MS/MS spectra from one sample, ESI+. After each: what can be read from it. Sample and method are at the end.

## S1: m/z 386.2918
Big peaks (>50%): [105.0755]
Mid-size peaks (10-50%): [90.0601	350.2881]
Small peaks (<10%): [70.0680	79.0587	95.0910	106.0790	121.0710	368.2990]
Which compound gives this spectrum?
The ion is C21H40NO5+. A better scan would help confirm this. Eluted at 540 s.

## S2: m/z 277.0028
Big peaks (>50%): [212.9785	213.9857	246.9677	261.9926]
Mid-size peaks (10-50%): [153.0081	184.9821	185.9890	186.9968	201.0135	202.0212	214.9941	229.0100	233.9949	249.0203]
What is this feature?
The ion is C10H13O3S3+. A better scan would help confirm this. Much of the strong signal is not assigned to this ion. Eluted at 576 s.

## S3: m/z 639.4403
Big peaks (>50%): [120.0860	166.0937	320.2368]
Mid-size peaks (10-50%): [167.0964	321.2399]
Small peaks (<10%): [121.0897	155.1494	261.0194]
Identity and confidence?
The ion is C38H59N2O6+. A better scan would help confirm this. Eluted at 680 s.

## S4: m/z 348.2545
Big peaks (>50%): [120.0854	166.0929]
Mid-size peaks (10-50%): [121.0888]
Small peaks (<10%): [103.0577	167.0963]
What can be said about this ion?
The ion is C21H34NO3+. Much of the strong signal is not assigned to this ion. Eluted at 765 s.

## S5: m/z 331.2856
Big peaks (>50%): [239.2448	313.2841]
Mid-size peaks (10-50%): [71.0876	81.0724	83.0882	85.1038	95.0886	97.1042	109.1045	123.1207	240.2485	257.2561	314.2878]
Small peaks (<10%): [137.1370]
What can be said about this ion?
Tentative composition C19H39O4+. Much of the strong signal is not assigned to this ion. Eluted at 878 s.

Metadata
Organism or sample type: Burkholderia
Acquired on: impact
Extract: solid-phase extraction
Genotype: wild type
Medium: LB
Strain: Burkholderia cenocepacia J2315
Title: Burkholderia trimethoprim LB
